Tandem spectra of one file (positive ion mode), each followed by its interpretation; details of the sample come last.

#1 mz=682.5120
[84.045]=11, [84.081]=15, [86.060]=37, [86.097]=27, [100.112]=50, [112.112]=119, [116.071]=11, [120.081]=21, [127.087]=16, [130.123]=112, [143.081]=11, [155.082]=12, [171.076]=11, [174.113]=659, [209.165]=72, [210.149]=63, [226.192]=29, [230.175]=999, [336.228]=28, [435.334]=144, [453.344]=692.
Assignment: Small ions: 174.113 C8H16NO3+, 130.123 C7H16NO+, 112.112 C7H14N+, 100.112 C6H14N+. tR 4.7 min.

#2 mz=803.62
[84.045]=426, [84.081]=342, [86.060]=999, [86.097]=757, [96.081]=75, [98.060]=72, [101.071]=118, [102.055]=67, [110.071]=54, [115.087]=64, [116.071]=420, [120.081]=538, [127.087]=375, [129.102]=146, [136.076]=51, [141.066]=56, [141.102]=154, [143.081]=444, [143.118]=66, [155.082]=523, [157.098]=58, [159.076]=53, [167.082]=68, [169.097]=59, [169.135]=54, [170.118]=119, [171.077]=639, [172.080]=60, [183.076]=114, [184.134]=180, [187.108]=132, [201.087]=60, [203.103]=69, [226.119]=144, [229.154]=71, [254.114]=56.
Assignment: Small ions: 171.077 C7H11N2O3+, 170.118 C9H16NO2+, 167.082 C8H11N2O2+, 159.076 C6H11N2O3+, 157.098 C7H13N2O2+, 155.082 C7H11N2O2+, 143.118 C7H15N2O+, 143.081 C6H11N2O2+, 141.102 C7H13N2O+, 141.066 C6H9N2O2+, 136.076 C8H10NO+, 129.102 C6H13N2O+, 127.087 C6H11N2O+, 120.081 C8H10N+, 116.071 C5H10NO2+, 115.087 C5H11N2O+, 110.071 C5H8N3+, 102.055 C4H8NO2+, 101.071 C4H9N2O+, 98.060 C5H8NO+, 96.081 C6H10N+, 86.097 C5H12N+, 86.060 C4H8NO+, 84.081 C5H10N+, 84.045 C4H6NO+. Possible markers: 120.081 (phenylalanine immonium), 86.097 (leucine or isoleucine immonium), 84.081 (lysine or pipecolate immonium). tR 4.7 min.

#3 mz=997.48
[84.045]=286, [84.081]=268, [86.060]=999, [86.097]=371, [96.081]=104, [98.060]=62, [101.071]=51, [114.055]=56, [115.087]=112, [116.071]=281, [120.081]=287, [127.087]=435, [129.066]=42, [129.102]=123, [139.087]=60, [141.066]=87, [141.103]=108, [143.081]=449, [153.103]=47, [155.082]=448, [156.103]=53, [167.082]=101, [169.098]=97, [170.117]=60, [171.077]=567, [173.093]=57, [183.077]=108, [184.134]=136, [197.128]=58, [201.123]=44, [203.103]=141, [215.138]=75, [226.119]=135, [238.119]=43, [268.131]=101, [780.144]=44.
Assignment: Small ions: 173.093 C7H13N2O3+, 171.077 C7H11N2O3+, 169.098 C8H13N2O2+, 167.082 C8H11N2O2+, 156.103 C8H14NO2+, 155.082 C7H11N2O2+, 143.081 C6H11N2O2+, 141.103 C7H13N2O+, 141.066 C6H9N2O2+, 139.087 C7H11N2O+, 129.102 C6H13N2O+, 127.087 C6H11N2O+, 120.081 C8H10N+, 116.071 C5H10NO2+, 115.087 C5H11N2O+, 114.055 C5H8NO2+, 101.071 C4H9N2O+, 98.060 C5H8NO+, 96.081 C6H10N+, 86.097 C5H12N+, 86.060 C4H8NO+, 84.081 C5H10N+, 84.045 C4H6NO+. Possible markers: 120.081 (phenylalanine immonium), 86.097 (leucine or isoleucine immonium), 84.081 (lysine or pipecolate immonium). tR 4.7 min.

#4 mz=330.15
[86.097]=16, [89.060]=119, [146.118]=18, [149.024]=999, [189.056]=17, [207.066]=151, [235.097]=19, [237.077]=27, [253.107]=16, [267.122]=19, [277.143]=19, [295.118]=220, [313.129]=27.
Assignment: Small ions: 89.060 C4H9O2+. tR 5.1 min.

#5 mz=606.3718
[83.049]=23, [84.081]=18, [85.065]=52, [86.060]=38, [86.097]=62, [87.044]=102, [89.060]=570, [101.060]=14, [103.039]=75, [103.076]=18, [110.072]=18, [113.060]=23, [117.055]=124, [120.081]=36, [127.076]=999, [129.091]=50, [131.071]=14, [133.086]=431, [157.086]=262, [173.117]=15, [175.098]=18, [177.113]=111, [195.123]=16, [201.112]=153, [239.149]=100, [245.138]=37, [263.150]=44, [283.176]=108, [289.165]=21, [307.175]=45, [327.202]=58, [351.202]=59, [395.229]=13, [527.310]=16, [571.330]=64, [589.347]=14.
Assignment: Small ions: 157.086 C8H13O3+, 133.086 C6H13O3+, 129.091 C7H13O2+, 127.076 C7H11O2+, 117.055 C5H9O3+, 103.039 C4H7O3+, 89.060 C4H9O2+, 87.044 C4H7O2+, 86.097 C5H12N+, 85.065 C5H9O+. Possible markers: 133.086 (polyethylene glycol unit), 89.060 (polyethylene glycol unit). tR 5.2 min.

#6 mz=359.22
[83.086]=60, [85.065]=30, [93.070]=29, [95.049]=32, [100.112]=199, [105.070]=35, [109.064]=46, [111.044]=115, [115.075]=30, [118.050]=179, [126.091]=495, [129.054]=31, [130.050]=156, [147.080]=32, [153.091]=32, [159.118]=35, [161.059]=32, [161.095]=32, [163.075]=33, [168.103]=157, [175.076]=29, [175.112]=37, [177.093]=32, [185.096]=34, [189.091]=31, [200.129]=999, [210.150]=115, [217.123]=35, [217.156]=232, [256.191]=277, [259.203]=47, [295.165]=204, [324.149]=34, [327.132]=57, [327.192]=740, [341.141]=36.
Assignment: Small ions: 168.103 C9H14NO2+, 130.050 C5H8NO3+, 126.091 C7H12NO+, 118.050 C4H8NO3+, 111.044 C6H7O2+, 100.112 C6H14N+, 83.086 C6H11+. tR 5.4 min.

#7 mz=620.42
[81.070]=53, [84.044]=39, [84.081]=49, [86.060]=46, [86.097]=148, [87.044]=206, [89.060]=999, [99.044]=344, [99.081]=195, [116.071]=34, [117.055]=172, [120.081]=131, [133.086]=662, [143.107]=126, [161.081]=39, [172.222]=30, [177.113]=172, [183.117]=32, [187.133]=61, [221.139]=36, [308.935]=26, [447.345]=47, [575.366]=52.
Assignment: Small ions: 143.107 C8H15O2+, 133.086 C6H13O3+, 120.081 C8H10N+, 117.055 C5H9O3+, 99.081 C6H11O+, 99.044 C5H7O2+, 89.060 C4H9O2+, 87.044 C4H7O2+, 86.097 C5H12N+, 81.070 C6H9+. Possible markers: 133.086 (polyethylene glycol unit), 89.060 (polyethylene glycol unit). tR 5.4 min.

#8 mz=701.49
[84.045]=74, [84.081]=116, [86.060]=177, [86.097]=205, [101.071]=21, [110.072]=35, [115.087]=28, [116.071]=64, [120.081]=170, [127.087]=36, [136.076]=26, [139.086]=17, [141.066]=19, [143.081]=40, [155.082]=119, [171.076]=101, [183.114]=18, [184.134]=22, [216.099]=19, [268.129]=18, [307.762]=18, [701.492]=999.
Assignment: Small ions: 171.076 C7H11N2O3+, 155.082 C7H11N2O2+, 143.081 C6H11N2O2+, 141.066 C6H9N2O2+, 139.086 C7H11N2O+, 136.076 C8H10NO+, 127.087 C6H11N2O+, 120.081 C8H10N+, 116.071 C5H10NO2+, 115.087 C5H11N2O+, 110.072 C5H8N3+, 101.071 C4H9N2O+, 86.097 C5H12N+, 86.060 C4H8NO+, 84.081 C5H10N+, 84.045 C4H6NO+. Possible markers: 120.081 (phenylalanine immonium), 110.072 (histidine immonium), 86.097 (leucine or isoleucine immonium). tR 5.5 min.

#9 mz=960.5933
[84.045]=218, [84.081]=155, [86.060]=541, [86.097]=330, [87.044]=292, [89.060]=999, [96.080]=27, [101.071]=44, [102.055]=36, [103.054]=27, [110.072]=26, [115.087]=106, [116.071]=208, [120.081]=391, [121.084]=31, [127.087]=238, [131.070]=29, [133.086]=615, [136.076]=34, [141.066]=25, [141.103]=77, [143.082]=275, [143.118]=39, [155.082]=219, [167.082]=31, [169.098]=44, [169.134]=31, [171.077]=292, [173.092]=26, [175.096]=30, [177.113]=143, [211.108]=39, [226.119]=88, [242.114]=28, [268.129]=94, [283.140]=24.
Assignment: Small ions: 171.077 C7H11N2O3+, 155.082 C7H11N2O2+, 143.082 C6H11N2O2+, 141.103 C7H13N2O+, 133.086 C6H13O3+, 127.087 C6H11N2O+, 120.081 C8H10N+, 116.071 C5H10NO2+, 115.087 C5H11N2O+, 89.060 C4H9O2+, 87.044 C4H7O2+, 86.097 C5H12N+, 86.060 C4H8NO+, 84.081 C5H10N+, 84.045 C4H6NO+. Possible markers: 133.086 (polyethylene glycol unit), 120.081 (phenylalanine immonium), 89.060 (polyethylene glycol unit). tR 5.5 min.

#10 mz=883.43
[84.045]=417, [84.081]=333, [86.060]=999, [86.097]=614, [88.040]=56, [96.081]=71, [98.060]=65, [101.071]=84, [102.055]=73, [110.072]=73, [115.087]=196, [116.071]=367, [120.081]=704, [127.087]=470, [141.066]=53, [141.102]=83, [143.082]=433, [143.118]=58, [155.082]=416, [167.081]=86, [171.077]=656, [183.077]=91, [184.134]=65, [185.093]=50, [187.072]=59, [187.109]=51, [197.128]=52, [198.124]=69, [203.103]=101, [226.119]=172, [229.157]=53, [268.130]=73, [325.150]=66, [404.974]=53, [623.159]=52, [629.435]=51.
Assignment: Small ions: 171.077 C7H11N2O3+, 155.082 C7H11N2O2+, 143.118 C7H15N2O+, 143.082 C6H11N2O2+, 141.102 C7H13N2O+, 141.066 C6H9N2O2+, 127.087 C6H11N2O+, 120.081 C8H10N+, 116.071 C5H10NO2+, 115.087 C5H11N2O+, 110.072 C5H8N3+, 102.055 C4H8NO2+, 101.071 C4H9N2O+, 98.060 C5H8NO+, 96.081 C6H10N+, 88.040 C3H6NO2+, 86.097 C5H12N+, 86.060 C4H8NO+, 84.081 C5H10N+, 84.045 C4H6NO+. Possible markers: 120.081 (phenylalanine immonium), 86.097 (leucine or isoleucine immonium), 84.081 (lysine or pipecolate immonium). tR 5.5 min.

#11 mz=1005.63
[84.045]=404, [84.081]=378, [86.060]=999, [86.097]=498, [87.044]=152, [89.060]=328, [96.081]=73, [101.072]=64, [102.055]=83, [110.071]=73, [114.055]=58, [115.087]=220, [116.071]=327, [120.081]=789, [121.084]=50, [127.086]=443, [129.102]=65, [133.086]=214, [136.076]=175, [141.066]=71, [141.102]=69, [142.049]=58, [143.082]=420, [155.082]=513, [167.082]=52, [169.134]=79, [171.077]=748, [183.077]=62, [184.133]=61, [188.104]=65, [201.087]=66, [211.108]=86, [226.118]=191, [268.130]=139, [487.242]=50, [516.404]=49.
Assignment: Tentative composition C44H94NO23+. The selected precursor is its M+1 isotope peak. Estimated probability 0.84. tR 5.6 min.

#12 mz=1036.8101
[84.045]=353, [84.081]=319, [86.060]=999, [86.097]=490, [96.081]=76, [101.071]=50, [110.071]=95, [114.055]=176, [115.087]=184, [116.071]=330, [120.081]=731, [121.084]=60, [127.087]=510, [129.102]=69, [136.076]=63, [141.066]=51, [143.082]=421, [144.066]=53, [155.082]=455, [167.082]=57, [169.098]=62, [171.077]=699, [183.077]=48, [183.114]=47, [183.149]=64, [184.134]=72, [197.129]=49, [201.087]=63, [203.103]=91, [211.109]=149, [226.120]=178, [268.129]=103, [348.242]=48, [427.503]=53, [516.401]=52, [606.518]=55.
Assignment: Small ions: 171.077 C7H11N2O3+, 169.098 C8H13N2O2+, 167.082 C8H11N2O2+, 155.082 C7H11N2O2+, 144.066 C6H10NO3+, 143.082 C6H11N2O2+, 141.066 C6H9N2O2+, 136.076 C8H10NO+, 129.102 C6H13N2O+, 127.087 C6H11N2O+, 120.081 C8H10N+, 116.071 C5H10NO2+, 115.087 C5H11N2O+, 114.055 C5H8NO2+, 110.071 C5H8N3+, 101.071 C4H9N2O+, 96.081 C6H10N+, 86.097 C5H12N+, 86.060 C4H8NO+, 84.081 C5H10N+, 84.045 C4H6NO+. Possible markers: 120.081 (phenylalanine immonium), 86.097 (leucine or isoleucine immonium), 84.081 (lysine or pipecolate immonium). tR 5.6 min.

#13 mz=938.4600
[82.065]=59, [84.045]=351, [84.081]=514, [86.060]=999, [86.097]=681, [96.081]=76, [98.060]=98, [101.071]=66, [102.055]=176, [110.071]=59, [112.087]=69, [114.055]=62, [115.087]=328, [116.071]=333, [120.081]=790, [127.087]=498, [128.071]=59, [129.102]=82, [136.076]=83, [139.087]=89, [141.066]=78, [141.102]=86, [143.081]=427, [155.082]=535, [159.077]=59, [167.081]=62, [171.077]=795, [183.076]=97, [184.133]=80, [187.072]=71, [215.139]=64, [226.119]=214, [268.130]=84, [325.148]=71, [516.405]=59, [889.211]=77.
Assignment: Small ions: 171.077 C7H11N2O3+, 159.077 C6H11N2O3+, 155.082 C7H11N2O2+, 143.081 C6H11N2O2+, 141.102 C7H13N2O+, 141.066 C6H9N2O2+, 139.087 C7H11N2O+, 136.076 C8H10NO+, 129.102 C6H13N2O+, 128.071 C6H10NO2+, 127.087 C6H11N2O+, 120.081 C8H10N+, 116.071 C5H10NO2+, 115.087 C5H11N2O+, 114.055 C5H8NO2+, 112.087 C5H10N3+, 110.071 C5H8N3+, 102.055 C4H8NO2+, 101.071 C4H9N2O+, 98.060 C5H8NO+, 96.081 C6H10N+, 86.097 C5H12N+, 86.060 C4H8NO+, 84.081 C5H10N+, 84.045 C4H6NO+, 82.065 C5H8N+. Possible markers: 120.081 (phenylalanine immonium), 86.097 (leucine or isoleucine immonium), 84.081 (lysine or pipecolate immonium). tR 5.7 min.

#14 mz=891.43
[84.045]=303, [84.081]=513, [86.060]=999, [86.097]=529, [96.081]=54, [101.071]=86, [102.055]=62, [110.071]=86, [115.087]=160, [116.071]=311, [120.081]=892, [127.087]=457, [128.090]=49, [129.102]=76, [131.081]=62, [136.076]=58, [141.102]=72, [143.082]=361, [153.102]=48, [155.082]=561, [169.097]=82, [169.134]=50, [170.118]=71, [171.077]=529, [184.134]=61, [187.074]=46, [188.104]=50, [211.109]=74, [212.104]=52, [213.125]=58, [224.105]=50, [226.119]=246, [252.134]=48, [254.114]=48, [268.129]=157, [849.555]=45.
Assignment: Small ions: 171.077 C7H11N2O3+, 170.118 C9H16NO2+, 169.134 C9H17N2O+, 169.097 C8H13N2O2+, 155.082 C7H11N2O2+, 143.082 C6H11N2O2+, 141.102 C7H13N2O+, 136.076 C8H10NO+, 131.081 C5H11N2O2+, 129.102 C6H13N2O+, 127.087 C6H11N2O+, 120.081 C8H10N+, 116.071 C5H10NO2+, 115.087 C5H11N2O+, 110.071 C5H8N3+, 102.055 C4H8NO2+, 101.071 C4H9N2O+, 96.081 C6H10N+, 86.097 C5H12N+, 86.060 C4H8NO+, 84.081 C5H10N+, 84.045 C4H6NO+. Possible markers: 120.081 (phenylalanine immonium), 86.097 (leucine or isoleucine immonium), 84.081 (lysine or pipecolate immonium). tR 5.7 min.

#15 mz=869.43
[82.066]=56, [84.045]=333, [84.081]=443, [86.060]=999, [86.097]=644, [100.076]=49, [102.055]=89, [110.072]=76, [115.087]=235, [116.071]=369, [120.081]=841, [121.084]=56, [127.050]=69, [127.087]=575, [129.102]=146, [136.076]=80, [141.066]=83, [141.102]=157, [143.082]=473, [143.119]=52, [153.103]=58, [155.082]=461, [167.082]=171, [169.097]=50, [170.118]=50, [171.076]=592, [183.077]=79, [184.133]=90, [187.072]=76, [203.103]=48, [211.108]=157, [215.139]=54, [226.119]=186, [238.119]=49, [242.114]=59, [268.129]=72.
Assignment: Small ions: 171.076 C7H11N2O3+, 169.097 C8H13N2O2+, 167.082 C8H11N2O2+, 155.082 C7H11N2O2+, 153.103 C8H13N2O+, 143.082 C6H11N2O2+, 141.102 C7H13N2O+, 141.066 C6H9N2O2+, 136.076 C8H10NO+, 129.102 C6H13N2O+, 127.087 C6H11N2O+, 127.050 C5H7N2O2+, 120.081 C8H10N+, 116.071 C5H10NO2+, 115.087 C5H11N2O+, 110.072 C5H8N3+, 102.055 C4H8NO2+, 86.097 C5H12N+, 86.060 C4H8NO+, 84.081 C5H10N+, 84.045 C4H6NO+, 82.066 C5H8N+. Possible markers: 120.081 (phenylalanine immonium), 86.097 (leucine or isoleucine immonium), 84.081 (lysine or pipecolate immonium). tR 5.7 min.

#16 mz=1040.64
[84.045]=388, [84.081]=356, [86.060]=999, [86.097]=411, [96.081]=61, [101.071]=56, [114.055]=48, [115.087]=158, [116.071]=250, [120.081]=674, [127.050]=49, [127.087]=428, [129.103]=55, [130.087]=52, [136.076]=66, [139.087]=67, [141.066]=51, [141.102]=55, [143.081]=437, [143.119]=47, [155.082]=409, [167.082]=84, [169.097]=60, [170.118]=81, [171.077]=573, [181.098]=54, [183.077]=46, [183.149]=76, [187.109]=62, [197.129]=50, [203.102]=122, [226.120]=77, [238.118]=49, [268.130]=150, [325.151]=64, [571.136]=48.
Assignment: Small ions: 171.077 C7H11N2O3+, 170.118 C9H16NO2+, 167.082 C8H11N2O2+, 155.082 C7H11N2O2+, 143.081 C6H11N2O2+, 141.066 C6H9N2O2+, 139.087 C7H11N2O+, 136.076 C8H10NO+, 130.087 C6H12NO2+, 129.103 C6H13N2O+, 127.087 C6H11N2O+, 120.081 C8H10N+, 116.071 C5H10NO2+, 115.087 C5H11N2O+, 101.071 C4H9N2O+, 96.081 C6H10N+, 86.097 C5H12N+, 86.060 C4H8NO+, 84.081 C5H10N+, 84.045 C4H6NO+. Possible markers: 120.081 (phenylalanine immonium), 86.097 (leucine or isoleucine immonium), 84.081 (lysine or pipecolate immonium). tR 5.7 min.

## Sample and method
Source given for the study: environmental samples
MS platform: Q Exactive
Material: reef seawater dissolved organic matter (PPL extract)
Extract: solid-phase extraction (PPL)
Setting: coral reef, Moorea
Data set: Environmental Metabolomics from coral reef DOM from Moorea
